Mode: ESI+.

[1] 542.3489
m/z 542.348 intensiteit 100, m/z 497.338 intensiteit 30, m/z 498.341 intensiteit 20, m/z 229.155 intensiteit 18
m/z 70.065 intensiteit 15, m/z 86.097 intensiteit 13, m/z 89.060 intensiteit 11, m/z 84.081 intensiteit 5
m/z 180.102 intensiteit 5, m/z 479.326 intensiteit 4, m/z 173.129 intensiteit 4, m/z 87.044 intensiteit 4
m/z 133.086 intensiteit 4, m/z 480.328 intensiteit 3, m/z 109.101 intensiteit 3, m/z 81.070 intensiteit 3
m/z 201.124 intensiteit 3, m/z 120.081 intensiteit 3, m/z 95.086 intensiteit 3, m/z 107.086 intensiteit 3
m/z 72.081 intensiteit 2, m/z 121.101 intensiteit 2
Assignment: Low-mass fragments fit 121.101 C9H13+, 120.081 C8H10N+, 109.101 C8H13+, 107.086 C8H11+, 95.086 C7H11+, 89.060 C4H9O2+, 87.044 C4H7O2+, 86.097 C5H12N+, 84.081 C5H10N+, 81.070 C6H9+, 72.081 C4H10N+, 70.065 C4H8N+. Possible markers: 89.060 (polyethylene glycol unit), 86.097 (leucine or isoleucine immonium), 84.081 (lysine or pipecolate immonium). Retention time: 3.7 min.

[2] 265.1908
m/z 265.191 intensiteit 100 [C15H25N2O2+ (precursor)], m/z 136.076 intensiteit 12 [C8H10NO+], m/z 120.081 intensiteit 11 [C8H10N+], m/z 182.081 intensiteit 8
m/z 165.055 intensiteit 7, m/z 86.096 intensiteit 6 [C5H12N+], m/z 151.123 intensiteit 4 [C9H15N2+], m/z 222.149 intensiteit 4 [C13H20NO2+ loss of C2H5N]
m/z 72.081 intensiteit 4 [C4H10N+], m/z 248.164 intensiteit 3 [C15H22NO2+ loss of NH3], m/z 84.081 intensiteit 3 [C5H10N+], m/z 70.065 intensiteit 2 [C4H8N+]
m/z 124.076 intensiteit 2 [C7H10NO+], m/z 150.115 intensiteit 2 [C9H14N2+•], m/z 129.102 intensiteit 2 [C6H13N2O+], m/z 204.139 intensiteit 1 [C13H18NO+ loss of C2H7NO]
m/z 110.071 intensiteit 1, m/z 123.044 intensiteit 1 [C7H7O2+], m/z 85.065 intensiteit 1 [C5H9O+], m/z 143.118 intensiteit 1 [C7H15N2O+]
m/z 57.070 intensiteit 1 [C4H9+], m/z 119.049 intensiteit 1 [C8H7O+]
Assignment: Best ion formula, uncertain: C15H25N2O2+. This scan alone may not settle the call. Confidence 0.71. Retention time: 3.0 min.

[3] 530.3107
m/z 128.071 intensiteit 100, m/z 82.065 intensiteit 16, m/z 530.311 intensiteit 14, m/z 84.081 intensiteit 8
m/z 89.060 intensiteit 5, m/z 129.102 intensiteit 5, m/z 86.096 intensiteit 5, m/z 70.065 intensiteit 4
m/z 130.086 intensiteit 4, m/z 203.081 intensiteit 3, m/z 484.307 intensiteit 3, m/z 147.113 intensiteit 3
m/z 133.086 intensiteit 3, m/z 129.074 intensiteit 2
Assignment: Low-mass fragments fit 129.102 C6H13N2O+, 128.071 C6H10NO2+, 89.060 C4H9O2+, 86.096 C5H12N+, 84.081 C5H10N+, 82.065 C5H8N+. Retention time: 3.6 min.

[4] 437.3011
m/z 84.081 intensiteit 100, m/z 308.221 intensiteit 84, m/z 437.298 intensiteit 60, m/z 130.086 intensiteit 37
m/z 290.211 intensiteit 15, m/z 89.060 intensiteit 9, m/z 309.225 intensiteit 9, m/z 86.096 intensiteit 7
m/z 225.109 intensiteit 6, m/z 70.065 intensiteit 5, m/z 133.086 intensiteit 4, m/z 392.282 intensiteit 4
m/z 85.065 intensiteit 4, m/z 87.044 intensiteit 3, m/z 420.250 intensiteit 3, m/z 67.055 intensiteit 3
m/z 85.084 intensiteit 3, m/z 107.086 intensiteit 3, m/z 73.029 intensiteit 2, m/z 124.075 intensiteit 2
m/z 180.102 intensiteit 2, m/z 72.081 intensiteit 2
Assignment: Ranked ion formulas (unconfirmed): C24H41N2O5+ 0.67. Under C24H41N2O5+: assigned ions: 308.221 C18H30NO3+, 290.211 C18H28NO2+, 130.086 C6H12NO2+, 86.096 C5H12N+, 84.081 C5H10N+, 70.065 C4H8N+. Retention time: 3.7 min.

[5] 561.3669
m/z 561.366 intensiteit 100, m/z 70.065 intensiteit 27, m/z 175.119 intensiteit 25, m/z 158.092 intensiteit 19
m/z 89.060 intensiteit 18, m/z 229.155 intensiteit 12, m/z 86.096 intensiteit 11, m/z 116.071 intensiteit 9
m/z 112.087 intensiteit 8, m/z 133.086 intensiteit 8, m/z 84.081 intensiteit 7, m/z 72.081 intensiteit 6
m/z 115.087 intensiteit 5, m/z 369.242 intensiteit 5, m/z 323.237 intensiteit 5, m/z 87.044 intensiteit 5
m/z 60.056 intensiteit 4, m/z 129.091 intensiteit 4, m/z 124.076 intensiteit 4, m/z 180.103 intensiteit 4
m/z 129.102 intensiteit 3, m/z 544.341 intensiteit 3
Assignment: Ranked ion formulas (unconfirmed): C27H53N4O6S+ 0.19; C30H49N4O6+ 0.13. Neutral losses: NH3 to 544.341. Low-mass fragments fit 129.102 C6H13N2O+, 129.091 C7H13O2+, 124.076 C7H10NO+, 116.071 C5H10NO2+, 115.087 C5H11N2O+, 112.087 C5H10N3+, 89.060 C4H9O2+, 87.044 C4H7O2+, 86.096 C5H12N+, 84.081 C5H10N+, 72.081 C4H10N+, 70.065 C4H8N+. Possible markers: 89.060 (polyethylene glycol unit), 86.096 (leucine or isoleucine immonium), 84.081 (lysine or pipecolate immonium). Retention time: 3.5 min.

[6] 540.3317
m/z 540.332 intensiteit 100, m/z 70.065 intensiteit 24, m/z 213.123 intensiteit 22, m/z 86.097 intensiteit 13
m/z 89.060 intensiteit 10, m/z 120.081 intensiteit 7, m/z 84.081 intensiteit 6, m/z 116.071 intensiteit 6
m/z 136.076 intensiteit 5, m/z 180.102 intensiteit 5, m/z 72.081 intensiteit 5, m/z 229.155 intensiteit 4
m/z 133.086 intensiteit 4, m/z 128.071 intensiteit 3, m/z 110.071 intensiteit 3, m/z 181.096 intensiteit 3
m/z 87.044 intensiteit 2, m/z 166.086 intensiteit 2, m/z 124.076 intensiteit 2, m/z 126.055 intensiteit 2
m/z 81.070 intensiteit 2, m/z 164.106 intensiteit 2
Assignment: Low-mass fragments fit 136.076 C8H10NO+, 128.071 C6H10NO2+, 120.081 C8H10N+, 116.071 C5H10NO2+, 110.071 C5H8N3+, 89.060 C4H9O2+, 87.044 C4H7O2+, 86.097 C5H12N+, 84.081 C5H10N+, 81.070 C6H9+, 72.081 C4H10N+, 70.065 C4H8N+. Possible markers: 136.076 (tyrosine immonium), 120.081 (phenylalanine immonium), 89.060 (polyethylene glycol unit). Retention time: 3.3 min.

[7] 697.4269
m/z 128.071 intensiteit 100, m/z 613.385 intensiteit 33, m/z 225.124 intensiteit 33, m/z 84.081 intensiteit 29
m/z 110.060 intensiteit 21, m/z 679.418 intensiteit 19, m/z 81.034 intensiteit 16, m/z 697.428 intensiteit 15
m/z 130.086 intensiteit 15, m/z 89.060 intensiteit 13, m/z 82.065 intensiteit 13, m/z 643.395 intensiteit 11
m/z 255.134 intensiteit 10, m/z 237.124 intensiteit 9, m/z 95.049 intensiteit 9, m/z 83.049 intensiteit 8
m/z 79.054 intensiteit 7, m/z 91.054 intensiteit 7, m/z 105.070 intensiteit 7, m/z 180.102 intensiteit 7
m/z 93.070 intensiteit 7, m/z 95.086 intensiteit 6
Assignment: Ranked ion formulas (unconfirmed): C36H61N2O11+ 0.30. Neutral losses: H2O to 679.418, 3 H2O to 643.395. Low-mass fragments fit 130.086 C6H12NO2+, 128.071 C6H10NO2+, 110.060 C6H8NO+, 105.070 C8H9+, 95.086 C7H11+, 95.049 C6H7O+, 93.070 C7H9+, 91.054 C7H7+, 89.060 C4H9O2+, 84.081 C5H10N+, 83.049 C5H7O+, 82.065 C5H8N+, 81.034 C5H5O+, 79.054 C6H7+. Possible markers: 84.081 (lysine or pipecolate immonium). Retention time: 3.8 min.

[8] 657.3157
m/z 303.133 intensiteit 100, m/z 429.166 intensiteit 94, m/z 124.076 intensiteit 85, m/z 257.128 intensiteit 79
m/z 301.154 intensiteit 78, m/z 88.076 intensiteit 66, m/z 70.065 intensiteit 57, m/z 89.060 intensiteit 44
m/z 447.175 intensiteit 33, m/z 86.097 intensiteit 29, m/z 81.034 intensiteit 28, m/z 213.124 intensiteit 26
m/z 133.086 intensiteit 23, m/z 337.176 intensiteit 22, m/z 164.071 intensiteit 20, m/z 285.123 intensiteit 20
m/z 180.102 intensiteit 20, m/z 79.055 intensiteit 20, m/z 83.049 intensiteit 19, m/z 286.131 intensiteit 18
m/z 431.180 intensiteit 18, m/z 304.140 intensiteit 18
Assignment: Low-mass fragments fit 124.076 C7H10NO+, 89.060 C4H9O2+, 88.076 C4H10NO+, 86.097 C5H12N+, 83.049 C5H7O+, 81.034 C5H5O+, 79.055 C6H7+, 70.065 C4H8N+. Possible markers: 89.060 (polyethylene glycol unit), 86.097 (leucine or isoleucine immonium), 70.065 (proline immonium). Retention time: 3.5 min.

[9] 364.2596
m/z 364.260 intensiteit 100 [C20H34N3O3+ (precursor)], m/z 137.107 intensiteit 29 [C8H13N2+], m/z 318.254 intensiteit 10 [C19H32N3O+ loss of CH2O2], m/z 341.091 intensiteit 5
m/z 86.097 intensiteit 3 [C5H12N+], m/z 323.080 intensiteit 3, m/z 251.175 intensiteit 3 [C14H23N2O2+], m/z 279.090 intensiteit 2
m/z 70.065 intensiteit 2 [C4H8N+], m/z 84.081 intensiteit 2 [C5H10N+], m/z 297.100 intensiteit 2, m/z 124.076 intensiteit 2 [C7H10NO+]
m/z 89.060 intensiteit 1, m/z 115.075 intensiteit 1 [C6H11O2+], m/z 120.081 intensiteit 1 [C8H10N+], m/z 81.070 intensiteit 1
m/z 319.258 intensiteit 1, m/z 151.123 intensiteit 1, m/z 73.029 intensiteit 1, m/z 95.086 intensiteit 1
m/z 72.081 intensiteit 1, m/z 69.070 intensiteit 1
Assignment: Best ion formula, uncertain: C20H34N3O3+. Confidence 0.55. Retention time: 3.5 min.
Ranked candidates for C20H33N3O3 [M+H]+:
Cc1nn(C)c(C)c1C(C)C(=O)NC(CCC(=O)O)CC1CCCCC1, p=12%
none of these, p=88%

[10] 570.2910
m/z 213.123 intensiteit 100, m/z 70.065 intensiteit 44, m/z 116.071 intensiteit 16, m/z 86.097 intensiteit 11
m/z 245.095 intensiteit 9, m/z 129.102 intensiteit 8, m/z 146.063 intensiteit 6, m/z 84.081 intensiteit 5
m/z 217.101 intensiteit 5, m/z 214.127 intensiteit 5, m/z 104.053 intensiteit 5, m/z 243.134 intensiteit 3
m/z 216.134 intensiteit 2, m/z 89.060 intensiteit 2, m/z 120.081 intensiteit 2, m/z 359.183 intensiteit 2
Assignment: Low-mass fragments fit 129.102 C6H13N2O+, 116.071 C5H10NO2+, 86.097 C5H12N+, 84.081 C5H10N+, 70.065 C4H8N+. Possible markers: 70.065 (proline immonium). Retention time: 3.2 min.

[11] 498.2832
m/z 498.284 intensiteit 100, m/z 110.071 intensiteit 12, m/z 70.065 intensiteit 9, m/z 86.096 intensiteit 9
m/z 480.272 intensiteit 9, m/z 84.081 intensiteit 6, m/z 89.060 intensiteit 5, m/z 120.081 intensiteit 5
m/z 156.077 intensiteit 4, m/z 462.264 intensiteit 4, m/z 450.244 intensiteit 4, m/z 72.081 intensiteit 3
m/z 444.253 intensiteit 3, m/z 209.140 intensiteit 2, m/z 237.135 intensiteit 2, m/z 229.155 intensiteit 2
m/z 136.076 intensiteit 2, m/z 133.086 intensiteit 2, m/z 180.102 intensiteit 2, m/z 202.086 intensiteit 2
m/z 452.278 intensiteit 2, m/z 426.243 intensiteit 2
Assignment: Neutral losses: H2O to 480.272, 2 H2O to 462.264, CH2O2 to 452.278, 3 H2O to 444.253. Low-mass fragments fit 156.077 C6H10N3O2+, 136.076 C8H10NO+, 120.081 C8H10N+, 110.071 C5H8N3+, 89.060 C4H9O2+, 86.096 C5H12N+, 84.081 C5H10N+, 72.081 C4H10N+, 70.065 C4H8N+. Possible markers: 136.076 (tyrosine immonium), 120.081 (phenylalanine immonium), 110.071 (histidine immonium). Retention time: 3.2 min.

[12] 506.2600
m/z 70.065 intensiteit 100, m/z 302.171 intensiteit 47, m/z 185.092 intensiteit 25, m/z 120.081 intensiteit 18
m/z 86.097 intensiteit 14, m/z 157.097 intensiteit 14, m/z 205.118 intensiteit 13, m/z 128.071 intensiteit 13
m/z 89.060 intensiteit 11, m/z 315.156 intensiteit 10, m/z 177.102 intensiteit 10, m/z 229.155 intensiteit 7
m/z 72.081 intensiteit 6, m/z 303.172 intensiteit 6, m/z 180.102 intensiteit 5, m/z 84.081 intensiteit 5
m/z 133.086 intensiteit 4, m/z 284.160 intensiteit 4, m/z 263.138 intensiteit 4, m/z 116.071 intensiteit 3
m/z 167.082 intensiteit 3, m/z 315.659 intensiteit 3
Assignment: Ranked ion formulas (unconfirmed): C24H36N5O7+ 0.12. Low-mass fragments fit 157.097 C7H13N2O2+, 128.071 C6H10NO2+, 120.081 C8H10N+, 89.060 C4H9O2+, 86.097 C5H12N+, 84.081 C5H10N+, 72.081 C4H10N+, 70.065 C4H8N+. Possible markers: 120.081 (phenylalanine immonium), 70.065 (proline immonium). Retention time: 3.0 min.

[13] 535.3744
m/z 128.071 intensiteit 100 [C6H10NO2+], m/z 535.377 intensiteit 81 [C30H51N2O6+ (precursor)], m/z 84.081 intensiteit 78 [C5H10N+], m/z 129.102 intensiteit 46 [C6H13N2O+]
m/z 130.086 intensiteit 37 [C6H12NO2+], m/z 70.065 intensiteit 32 [C4H8N+], m/z 86.097 intensiteit 27 [C5H12N+], m/z 147.113 intensiteit 23 [C6H15N2O2+]
m/z 89.060 intensiteit 22, m/z 82.065 intensiteit 15 [C5H8N+], m/z 180.102 intensiteit 14 [C10H14NO2+], m/z 72.081 intensiteit 11 [C4H10N+]
m/z 87.044 intensiteit 10 [C4H7O2+], m/z 120.081 intensiteit 10 [C8H10N+], m/z 307.241 intensiteit 10, m/z 129.074 intensiteit 9
m/z 133.086 intensiteit 9, m/z 353.250 intensiteit 8, m/z 159.092 intensiteit 7 [C10H11N2+], m/z 81.070 intensiteit 7 [C6H9+]
m/z 263.140 intensiteit 7 [C14H19N2O3+], m/z 95.086 intensiteit 7 [C7H11+]
Assignment: Best ion formula, uncertain: C30H51N2O6+. Confidence 0.76. Retention time: 3.4 min.

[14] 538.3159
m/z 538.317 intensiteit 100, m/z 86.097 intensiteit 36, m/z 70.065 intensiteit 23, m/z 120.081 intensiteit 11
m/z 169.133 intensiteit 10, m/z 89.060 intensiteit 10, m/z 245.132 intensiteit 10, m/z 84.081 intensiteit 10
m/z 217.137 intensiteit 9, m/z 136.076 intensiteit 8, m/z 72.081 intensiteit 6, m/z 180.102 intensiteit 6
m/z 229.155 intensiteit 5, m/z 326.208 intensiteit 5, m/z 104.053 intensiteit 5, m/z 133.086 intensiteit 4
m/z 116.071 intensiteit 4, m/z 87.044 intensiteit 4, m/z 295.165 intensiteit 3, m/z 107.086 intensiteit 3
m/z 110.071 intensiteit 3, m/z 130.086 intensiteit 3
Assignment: Low-mass fragments fit 136.076 C8H10NO+, 120.081 C8H10N+, 116.071 C5H10NO2+, 107.086 C8H11+, 89.060 C4H9O2+, 87.044 C4H7O2+, 86.097 C5H12N+, 84.081 C5H10N+, 72.081 C4H10N+, 70.065 C4H8N+. Possible markers: 136.076 (tyrosine immonium), 120.081 (phenylalanine immonium), 89.060 (polyethylene glycol unit). Retention time: 3.3 min.

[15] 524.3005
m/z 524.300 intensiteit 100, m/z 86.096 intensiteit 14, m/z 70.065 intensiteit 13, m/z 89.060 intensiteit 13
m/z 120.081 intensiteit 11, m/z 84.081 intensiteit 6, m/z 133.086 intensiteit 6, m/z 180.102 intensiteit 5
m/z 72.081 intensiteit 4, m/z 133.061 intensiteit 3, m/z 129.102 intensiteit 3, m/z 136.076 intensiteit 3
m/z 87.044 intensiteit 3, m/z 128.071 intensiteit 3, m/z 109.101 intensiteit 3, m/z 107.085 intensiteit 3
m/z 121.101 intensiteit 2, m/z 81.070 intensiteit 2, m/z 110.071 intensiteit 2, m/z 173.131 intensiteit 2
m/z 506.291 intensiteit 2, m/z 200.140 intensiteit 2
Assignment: Neutral losses: H2O to 506.291. Low-mass fragments fit 136.076 C8H10NO+, 128.071 C6H10NO2+, 121.101 C9H13+, 120.081 C8H10N+, 110.071 C5H8N3+, 109.101 C8H13+, 107.085 C8H11+, 89.060 C4H9O2+, 87.044 C4H7O2+, 86.096 C5H12N+, 84.081 C5H10N+, 81.070 C6H9+, 72.081 C4H10N+, 70.065 C4H8N+. Possible markers: 136.076 (tyrosine immonium), 120.081 (phenylalanine immonium), 110.071 (histidine immonium). Retention time: 3.3 min.

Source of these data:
Sample origin: Homo sapiens
MS platform: Q Exactive
Study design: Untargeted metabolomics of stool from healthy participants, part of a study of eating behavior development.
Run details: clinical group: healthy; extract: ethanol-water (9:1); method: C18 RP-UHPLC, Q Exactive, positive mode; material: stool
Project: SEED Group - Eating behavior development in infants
